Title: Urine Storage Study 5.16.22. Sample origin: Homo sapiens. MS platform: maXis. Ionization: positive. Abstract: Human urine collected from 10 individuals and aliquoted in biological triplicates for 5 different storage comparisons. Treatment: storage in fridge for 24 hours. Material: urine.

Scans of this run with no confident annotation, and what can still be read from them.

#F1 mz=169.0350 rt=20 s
* 169.034 -> 555 [precursor]
* 167.072 -> 136
* 153.040 -> 61
* 152.009 -> 887
* 151.026 -> 77
* 150.048 -> 199
* 149.044 -> 64
* 142.044 -> 52
* 141.040 -> 999 [C4H5N4O2+ (CO lost)]
* 126.055 -> 82
* 126.029 -> 488 [C4H4N3O2+ (HNCO lost)]
* 125.052 -> 64
* 124.087 -> 96
* 124.048 -> 184
* 124.013 -> 179 [C4H2N3O2+ (CH3NO lost)]
* 123.055 -> 198
* 122.055 -> 55
* 121.083 -> 89
* 109.075 -> 178
* 104.055 -> 96
* 100.075 -> 150
* 98.033 -> 132
* 96.045 -> 103
* 96.018 -> 416 [C3H2N3O+ (C2H3NO2 lost)]
* 95.060 -> 205
* 95.012 -> 91
* 83.061 -> 49
* 69.008 -> 94 [C2HN2O+]
Best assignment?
[M+H]+ of C5H4N4O3; best candidate, uncertain: Uric acid, O=c1[nH]c(=O)c2[nH]c(O)nc2[nH]1. Likely class: Imidazopyrimidines. Estimated probability 0.56.
Candidates for C5H4N4O3 [M+H]+, with the chance of each: Uric acid, O=c1[nH]c(=O)c2[nH]c(O)nc2[nH]1 (56%); 2,4-dihydro-1H-pyrazolo[4,3-d]pyrimidine-3,5,7-trione, O=c1[nH]c(=O)c2[nH][nH]c(=O)c2[nH]1 (4%); not listed (40%)

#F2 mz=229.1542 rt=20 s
* 229.154 -> 822 [precursor]
* 170.082 -> 24
* 169.035 -> 22
* 143.089 -> 55
* 142.086 -> 999 [C7H12NO2+ (C4H9NO lost)]
* 126.091 -> 23
* 124.075 -> 59 [C7H10NO+]
* 116.070 -> 37
* 114.091 -> 47 [C6H12NO+]
* 114.055 -> 84 [C5H8NO2+]
* 100.076 -> 52 [C5H10NO+]
* 98.060 -> 26
* 96.080 -> 55 [C6H10N+]
* 70.065 -> 198 [C4H8N+]
Best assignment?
[M]+ of C11H21N2O3; best candidate, uncertain: Tmap, CC(C(=O)N1CCCC1C(=O)[O-])[N+](C)(C)C. Estimated probability 0.68.
Candidates, with the chance of each: Tmap, CC(C(=O)N1CCCC1C(=O)[O-])[N+](C)(C)C as [M]+ (68%); C[N+](C)(C)CCC(=O)N1CCCC1C(=O)O as [M]+ (in silico) (3%); not listed (29%)

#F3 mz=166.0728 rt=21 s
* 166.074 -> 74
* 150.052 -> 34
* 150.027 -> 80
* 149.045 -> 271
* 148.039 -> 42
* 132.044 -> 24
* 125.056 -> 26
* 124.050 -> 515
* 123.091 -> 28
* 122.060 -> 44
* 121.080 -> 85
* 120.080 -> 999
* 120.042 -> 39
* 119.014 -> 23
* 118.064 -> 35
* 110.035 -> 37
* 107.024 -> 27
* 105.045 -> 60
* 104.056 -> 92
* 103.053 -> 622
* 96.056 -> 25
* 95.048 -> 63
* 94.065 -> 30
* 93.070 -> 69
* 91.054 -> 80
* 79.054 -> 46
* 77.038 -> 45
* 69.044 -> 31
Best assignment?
Tentative composition C6H8N5O+. This scan alone may not settle the call. Much of the strong signal is not assigned to this ion.

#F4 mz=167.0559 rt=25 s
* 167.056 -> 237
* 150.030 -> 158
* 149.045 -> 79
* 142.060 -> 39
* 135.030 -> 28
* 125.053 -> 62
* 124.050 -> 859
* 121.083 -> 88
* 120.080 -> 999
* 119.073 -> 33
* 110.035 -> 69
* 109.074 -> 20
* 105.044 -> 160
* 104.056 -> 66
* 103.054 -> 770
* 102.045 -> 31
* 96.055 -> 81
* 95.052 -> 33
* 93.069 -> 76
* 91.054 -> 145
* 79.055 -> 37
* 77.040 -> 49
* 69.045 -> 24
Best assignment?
C6H7N4O2+; most likely C6H6N4O2 as [M+H]+. No structure assigned. Much of the strong signal is not assigned to this ion.

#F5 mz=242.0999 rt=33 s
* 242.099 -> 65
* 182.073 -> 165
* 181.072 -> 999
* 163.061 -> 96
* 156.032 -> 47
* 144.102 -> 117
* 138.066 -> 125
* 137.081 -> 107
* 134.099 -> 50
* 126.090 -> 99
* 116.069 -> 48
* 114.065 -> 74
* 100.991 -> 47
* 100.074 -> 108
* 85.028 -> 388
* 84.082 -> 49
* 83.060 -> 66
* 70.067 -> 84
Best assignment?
The ion is C9H17NNaO5+. Another ion of the same compound would help confirm this.

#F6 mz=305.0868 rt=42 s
* 273.054 -> 45
* 201.124 -> 71
* 189.123 -> 46
* 173.057 -> 60
* 143.119 -> 58
* 141.018 -> 325 [C6H5O4+]
* 132.100 -> 103
* 130.060 -> 60
* 129.054 -> 999 [C6H9O3+]
* 128.035 -> 61
* 127.051 -> 86
* 125.063 -> 45
* 114.065 -> 105
* 113.025 -> 70
* 111.046 -> 36
* 101.059 -> 95 [C5H9O2+]
* 99.057 -> 40
* 95.012 -> 143 [C5H3O2+]
* 86.094 -> 69
* 85.028 -> 104 [C4H5O2+]
* 84.080 -> 50
Annotation?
C12H17O9+; most likely C12H16O9 as [M+H]+. No structure assigned. This scan alone may not settle the call. Estimated probability 0.70.

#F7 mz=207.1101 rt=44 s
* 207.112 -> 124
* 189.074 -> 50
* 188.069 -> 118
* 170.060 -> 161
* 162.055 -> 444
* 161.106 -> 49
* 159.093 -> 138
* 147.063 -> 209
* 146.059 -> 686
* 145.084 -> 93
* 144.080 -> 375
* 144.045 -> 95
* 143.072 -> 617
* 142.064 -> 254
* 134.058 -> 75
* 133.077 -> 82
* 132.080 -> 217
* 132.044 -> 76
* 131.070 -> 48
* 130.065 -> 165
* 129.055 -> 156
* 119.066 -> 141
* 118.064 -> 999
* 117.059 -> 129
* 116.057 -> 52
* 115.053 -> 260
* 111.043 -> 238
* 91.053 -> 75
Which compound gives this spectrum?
The ion is C9H16N2NaO2+. Another ion of the same compound would help confirm this. Much of the strong signal is not assigned to this ion.

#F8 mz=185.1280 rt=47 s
* 143.118 -> 27
* 143.072 -> 36
* 127.094 -> 120
* 126.091 -> 999 [C7H12NO+ (*CCCN1CCCC1=O)]
* 125.106 -> 59 [C7H13N2+ (C2H4O2 lost)]
* 118.065 -> 37
* 100.074 -> 36
* 99.062 -> 44
* 98.060 -> 610 [C5H8NO+ (C4H9NO lost)]
* 70.066 -> 54 [C4H8N+ pyrrolinium (proline/pyrrolidine immonium)]
What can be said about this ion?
Likely N-[3-(2-oxopyrrolidin-1-yl)propyl]acetamide, CC(=O)NCCCN1CCCC1=O (C9H16N2O2, [M+H]+). Likely class: Pyrrolidines. Estimated probability 0.77.
Candidates for C9H16N2O2 [M+H]+, with the chance of each: N-[3-(2-oxopyrrolidin-1-yl)propyl]acetamide, CC(=O)NCCCN1CCCC1=O (77%); not listed (23%)

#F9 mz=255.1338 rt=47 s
* 195.113 -> 49 [C10H15N2O2+ (C2H4O2 lost)]
* 191.117 -> 20
* 176.106 -> 46 [C11H14NO+ (CH5NO3 lost)]
* 175.122 -> 294 [C11H15N2+ (CH4O4 lost)]
* 163.121 -> 40
* 160.100 -> 22
* 158.094 -> 70
* 150.089 -> 26
* 149.114 -> 73
* 148.112 -> 999 [C10H14N+]
* 148.076 -> 51 [C9H10NO+]
* 147.103 -> 24
* 146.095 -> 75 [C10H12N+]
* 143.072 -> 45
* 134.095 -> 62
* 133.088 -> 86
* 132.080 -> 32
* 131.076 -> 36
* 130.063 -> 22
* 122.058 -> 26
* 121.028 -> 114 [C7H5O2+]
* 120.081 -> 77 [C8H10N+]
* 96.080 -> 28
* 94.064 -> 57 [C6H8N+]
* 84.081 -> 90 [C5H10N+]
* 82.065 -> 28
What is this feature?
C12H19N2O4+; most likely C12H18N2O4 as [M+H]+. No structure assigned. Estimated probability 0.89.
Candidates for C12H18N2O4 [M+H]+, with the chance of each: pyrraline, NC(CCCCn1c(C=O)ccc1CO)C(=O)O (30%); not listed (70%)

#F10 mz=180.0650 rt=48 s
* 163.062 -> 30
* 138.066 -> 53
* 124.048 -> 144
* 122.059 -> 20
* 106.034 -> 82
* 105.034 -> 999 [C7H5O+ benzoyl]
* 96.044 -> 101 [C5H6NO+ (C4H4O2 lost)]
* 95.049 -> 199 [C6H7O+ (C3H3NO2 lost)]
* 78.033 -> 121 [C5H4N+]
* 77.039 -> 257 [C6H5+ phenyl]
Identity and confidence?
Likely Hippuric acid, O=C(O)CNC(=O)c1ccccc1 (C9H9NO3, [M+H]+). Likely class: Benzene and substituted derivatives. Estimated probability 0.78.
Candidates for C9H9NO3 [M+H]+, with the chance of each: Hippuric acid, O=C(O)CNC(=O)c1ccccc1 (78%); not listed (22%)

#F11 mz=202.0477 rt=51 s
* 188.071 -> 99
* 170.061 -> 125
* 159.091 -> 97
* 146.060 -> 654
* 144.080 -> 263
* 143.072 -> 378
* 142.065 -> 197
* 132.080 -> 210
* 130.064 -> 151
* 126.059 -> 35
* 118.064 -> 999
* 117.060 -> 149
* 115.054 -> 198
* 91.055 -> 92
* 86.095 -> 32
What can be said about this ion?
By mass alone: 142.065 C10H8N+, 130.064 C9H8N+, 118.064 C8H8N+, 115.054 C9H7+, 91.055 C7H7+. Often a marker: 130.064 (indole methylene); isomers are possible. No confident formula. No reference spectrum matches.

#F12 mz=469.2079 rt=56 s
* 288.102 -> 92
* 287.100 -> 579 [C10H15N4O6+]
* 270.073 -> 47 [C10H12N3O6+]
* 266.123 -> 38
* 265.119 -> 197 [C13H17N2O4+]
* 248.091 -> 44 [C13H14NO4+]
* 247.108 -> 37
* 211.056 -> 35
* 205.097 -> 111 [C11H13N2O2+]
* 189.074 -> 144
* 188.070 -> 999 [C11H10NO2+]
* 170.057 -> 20
* 159.092 -> 36
* 147.076 -> 147 [C5H11N2O3+]
* 146.059 -> 242 [C9H8NO+]
* 144.080 -> 45 [C10H10N+]
* 136.075 -> 108 [C8H10NO+]
* 132.080 -> 27
* 131.053 -> 54
* 130.049 -> 868 [C5H8NO3+]
* 129.065 -> 122 [C5H9N2O2+]
* 118.064 -> 25
* 91.054 -> 38
* 84.043 -> 29
What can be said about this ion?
Tentative composition C24H29N4O6+. Likely class: Carboxylic acids and derivatives. This scan alone may not settle the call. Estimated probability 0.73.

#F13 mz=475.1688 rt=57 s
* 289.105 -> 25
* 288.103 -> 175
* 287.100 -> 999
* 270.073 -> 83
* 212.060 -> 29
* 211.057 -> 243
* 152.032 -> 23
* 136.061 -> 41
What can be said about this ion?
Candidate ion formulas, none certain: C21H28N2NaO9+ (100% of fragment height). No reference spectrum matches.

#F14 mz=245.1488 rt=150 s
* 227.084 -> 600
* 199.090 -> 134
* 184.080 -> 162
* 181.097 -> 45 [C9H13N2O2+ (C2H8O2 lost)]
* 180.138 -> 44
* 167.052 -> 58
* 166.067 -> 90
* 147.075 -> 100 [C5H11N2O3+ (C6H10O lost)]
* 139.057 -> 52
* 133.099 -> 48
* 130.049 -> 999 [C5H8NO3+]
* 129.065 -> 151 [C5H9N2O2+]
* 125.042 -> 68
* 123.025 -> 71
* 109.066 -> 55
* 97.041 -> 132
* 97.011 -> 85
* 95.086 -> 60 [C7H11+]
* 91.054 -> 45 [C7H7+]
* 84.044 -> 437 [C4H6NO+]
Which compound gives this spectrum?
Likely hexanoylglutamine, CCCCCC(=O)NC(CCC(N)=O)C(=O)O or a close isomer (C11H20N2O4, [M+H]+). Estimated probability 0.82.
Candidates for C11H20N2O4 [M+H]+, with the chance of each: hexanoylglutamine, CCCCCC(=O)NC(CCC(N)=O)C(=O)O (42%); isocaproylglutamine, CC(C)CCC(=O)NC(CCC(N)=O)C(=O)O (9%); not listed (49%)

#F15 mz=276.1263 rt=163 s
* 199.096 -> 46 [C10H15O4+ (C2H7NS lost)]
* 181.085 -> 136 [C10H13O3+ (C2H9NOS lost)]
* 164.074 -> 28
* 163.075 -> 377 [C10H11O2+]
* 160.075 -> 31
* 153.091 -> 86 [C9H13O2+]
* 153.038 -> 55
* 148.112 -> 71
* 146.095 -> 33
* 145.064 -> 83 [C10H9O+]
* 137.095 -> 30
* 137.058 -> 35
* 136.082 -> 55
* 135.079 -> 999 [C9H11O+]
* 130.064 -> 25
* 122.063 -> 26
* 121.063 -> 219 [C8H9O+]
* 120.080 -> 41
* 119.084 -> 40
* 117.069 -> 206 [C9H9+]
* 107.085 -> 151 [C8H11+]
* 107.049 -> 198 [C7H7O+]
* 105.070 -> 59 [C8H9+]
* 95.048 -> 26
* 93.070 -> 328 [C7H9+]
* 91.054 -> 164 [C7H7+]
* 82.066 -> 32
* 79.055 -> 101 [C6H7+]
Annotation?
Tentative composition C12H22NO4S+. Estimated probability 0.66.
